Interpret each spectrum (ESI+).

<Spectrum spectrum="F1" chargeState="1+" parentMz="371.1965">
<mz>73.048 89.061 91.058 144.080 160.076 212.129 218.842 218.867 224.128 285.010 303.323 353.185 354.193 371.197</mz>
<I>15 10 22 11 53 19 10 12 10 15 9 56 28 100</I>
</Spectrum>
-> Mass differences fit H2O to 353.185. Peaks explained: 212.129 C11H18NO3+, 160.076 C10H10NO+, 144.080 C10H10N+. Best ion formula, uncertain: C21H27N2O4+. Retention time: 254 s.

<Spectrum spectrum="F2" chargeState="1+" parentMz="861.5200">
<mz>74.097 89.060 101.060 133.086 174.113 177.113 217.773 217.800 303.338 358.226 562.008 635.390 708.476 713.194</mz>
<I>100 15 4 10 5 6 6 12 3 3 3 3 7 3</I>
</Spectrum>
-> Fragments with one fitting formula: 174.113 C8H16NO3+, 133.086 C6H13O3+. No formula scored well. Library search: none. Retention time: 260 s.

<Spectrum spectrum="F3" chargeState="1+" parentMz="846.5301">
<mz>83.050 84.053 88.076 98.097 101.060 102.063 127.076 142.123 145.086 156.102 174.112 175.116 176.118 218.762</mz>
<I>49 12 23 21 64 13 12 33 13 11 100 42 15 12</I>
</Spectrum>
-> Best ion formula, uncertain: C42H76N3O14+. This ion alone may not settle the call. (p = 0.67). Retention time: 238 s.

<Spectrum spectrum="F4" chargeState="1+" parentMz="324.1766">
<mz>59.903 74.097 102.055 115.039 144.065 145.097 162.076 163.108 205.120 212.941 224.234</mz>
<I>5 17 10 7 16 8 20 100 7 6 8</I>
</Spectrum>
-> Main product ions: 163.108 C6H15N2O3+, 162.076 C6H12NO4+, 74.097 C4H12N+. Likely formula C12H25N3O7 ([M+H]+, ion C12H26N3O7+). (p = 0.96). Retention time: 257 s.
Candidates for C12H25N3O7 [M+H]+, with the chance of each: 4-O-(6-Amino-6-deoxy-glucopyranosyl)-2-deoxy-streptamine, NCC1OC(OC2C(N)CC(N)C(O)C2O)C(O)C(O)C1O (0.27) | Paromamine, NC1CC(N)C(OC2OC(CO)C(O)C(O)C2N)C(O)C1O (0.21) | Tobramycin, fragment AB or degraded, NC1CC(N)C(OC2OC(CO)C(O)C(N)C2O)C(O)C1O (0.10) | something else (0.42)

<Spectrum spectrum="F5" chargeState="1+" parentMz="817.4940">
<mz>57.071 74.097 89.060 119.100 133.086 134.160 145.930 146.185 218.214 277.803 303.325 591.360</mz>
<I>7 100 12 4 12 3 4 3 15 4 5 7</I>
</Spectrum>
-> Fragments with one fitting formula: 133.086 C6H13O3+, 89.060 C4H9O2+. No formula scored well. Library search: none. Retention time: 251 s.

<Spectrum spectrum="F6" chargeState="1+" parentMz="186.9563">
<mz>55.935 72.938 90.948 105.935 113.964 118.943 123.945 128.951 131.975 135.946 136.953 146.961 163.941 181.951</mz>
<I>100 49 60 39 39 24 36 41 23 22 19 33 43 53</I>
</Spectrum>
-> Likely inorganic or metal-containing ion. (p = 0.80). Retention time: 252 s.

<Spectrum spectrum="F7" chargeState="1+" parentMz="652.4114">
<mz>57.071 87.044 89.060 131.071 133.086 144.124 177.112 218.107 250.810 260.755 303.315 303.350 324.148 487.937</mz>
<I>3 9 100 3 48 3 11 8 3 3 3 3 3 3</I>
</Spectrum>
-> Fragment formulas: 177.112 C8H17O4+, 133.086 C6H13O3+, 89.060 C4H9O2+. [M+NH4]+ of C28H58O15, probably HO-PEG14-OH, OCCOCCOCCOCCOCCOCCOCCOCCOCCOCCOCCOCCOCCOCCO. Likely class: Organooxygen compounds. (p = 0.84). Retention time: 243 s.
Candidates for C28H58O15 [M+NH4]+, with the chance of each: HO-PEG14-OH, OCCOCCOCCOCCOCCOCCOCCOCCOCCOCCOCCOCCOCCOCCO (0.84) | something else (0.16)

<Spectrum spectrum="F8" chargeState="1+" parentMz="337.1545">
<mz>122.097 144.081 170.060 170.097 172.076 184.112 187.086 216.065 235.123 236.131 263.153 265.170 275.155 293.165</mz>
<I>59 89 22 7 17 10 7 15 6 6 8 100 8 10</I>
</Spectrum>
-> Mass differences fit CO2 to 293.165. Peaks explained: 265.170 C18H21N2+, 216.065 C12H10NO3+, 172.076 C11H10NO+, 170.060 C11H8NO+, 144.081 C10H10N+, 122.097 C8H12N+. Likely formula C20H20N2O3 ([M+H]+, ion C20H21N2O3+). (p = 0.73). Retention time: 251 s.

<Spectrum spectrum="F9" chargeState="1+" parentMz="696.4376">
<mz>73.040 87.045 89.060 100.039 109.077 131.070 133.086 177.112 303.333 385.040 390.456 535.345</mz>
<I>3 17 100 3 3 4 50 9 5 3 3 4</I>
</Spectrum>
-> Peaks explained: 133.086 C6H13O3+, 89.060 C4H9O2+. [M+NH4]+ of C30H62O16, probably HO-PEG15-OH, OCCOCCOCCOCCOCCOCCOCCOCCOCCOCCOCCOCCOCCOCCOCCO. (p = 0.88). Retention time: 252 s.
Candidates for C30H62O16 [M+NH4]+, with the chance of each: HO-PEG15-OH, OCCOCCOCCOCCOCCOCCOCCOCCOCCOCCOCCOCCOCCOCCOCCO (0.88) | something else (0.12)

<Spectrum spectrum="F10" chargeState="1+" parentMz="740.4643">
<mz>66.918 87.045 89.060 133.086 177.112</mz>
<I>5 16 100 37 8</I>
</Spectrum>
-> [M+NH4]+ of C32H66O17, probably HO-PEG16-OH, OCCOCCOCCOCCOCCOCCOCCOCCOCCOCCOCCOCCOCCOCCOCCOCCO. Likely class: Organooxygen compounds. (p = 0.84). Retention time: 260 s.
Candidates for C32H66O17 [M+NH4]+, with the chance of each: HO-PEG16-OH, OCCOCCOCCOCCOCCOCCOCCOCCOCCOCCOCCOCCOCCOCCOCCOCCO (0.84) | something else (0.16)

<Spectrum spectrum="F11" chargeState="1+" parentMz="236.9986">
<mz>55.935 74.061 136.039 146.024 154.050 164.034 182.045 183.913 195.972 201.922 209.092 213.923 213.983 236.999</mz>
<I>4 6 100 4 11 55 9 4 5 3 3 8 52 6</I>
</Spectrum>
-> Likely inorganic or metal-containing ion. This scan alone may not settle the call. (p = 0.78). Retention time: 249 s.

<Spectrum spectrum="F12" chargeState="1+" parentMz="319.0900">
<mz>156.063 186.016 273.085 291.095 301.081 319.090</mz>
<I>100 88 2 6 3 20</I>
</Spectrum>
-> Assigned ions: 186.016 C8H5NNaO3+, 156.063 C5H11NNaO3+. Tentatively COC(=O)C(NC(=O)c1cccc(NC=O)c1O)C(C)O (C13H16N2O6, [M+Na]+). Likely class: Benzene and substituted derivatives. (p = 0.59). Retention time: 249 s.
Candidates for C13H16N2O6 [M+Na]+, with the chance of each: COC(=O)C(NC(=O)c1cccc(NC=O)c1O)C(C)O (0.59) | something else (0.41)

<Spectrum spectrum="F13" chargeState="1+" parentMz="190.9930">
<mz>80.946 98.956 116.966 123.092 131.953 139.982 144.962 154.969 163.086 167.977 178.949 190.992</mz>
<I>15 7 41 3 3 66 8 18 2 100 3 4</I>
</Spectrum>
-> Likely inorganic or metal-containing ion. (p = 0.80). Retention time: 244 s.

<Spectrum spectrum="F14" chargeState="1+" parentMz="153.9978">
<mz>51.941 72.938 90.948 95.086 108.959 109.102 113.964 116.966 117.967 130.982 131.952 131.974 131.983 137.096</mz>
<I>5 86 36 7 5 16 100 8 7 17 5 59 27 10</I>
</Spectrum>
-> Likely inorganic or metal-containing ion. (p = 0.80). Retention time: 251 s.

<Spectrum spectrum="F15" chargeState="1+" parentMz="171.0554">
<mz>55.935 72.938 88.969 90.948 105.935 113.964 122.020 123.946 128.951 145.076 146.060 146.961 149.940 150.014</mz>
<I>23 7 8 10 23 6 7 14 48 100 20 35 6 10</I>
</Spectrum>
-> Best ion formula, uncertain: C10H7N2O+. Possibly formed in the source. Some main peaks are unassigned, so the spectrum may be mixed. Retention time: 256 s.

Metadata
Instrument: Q Exactive HF
Preparation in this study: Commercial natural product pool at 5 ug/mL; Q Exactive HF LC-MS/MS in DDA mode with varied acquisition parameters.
Run details: material: commercial natural products pool; dose: 5 ug/mL; method: DDA, isotope exclusion off
Dataset: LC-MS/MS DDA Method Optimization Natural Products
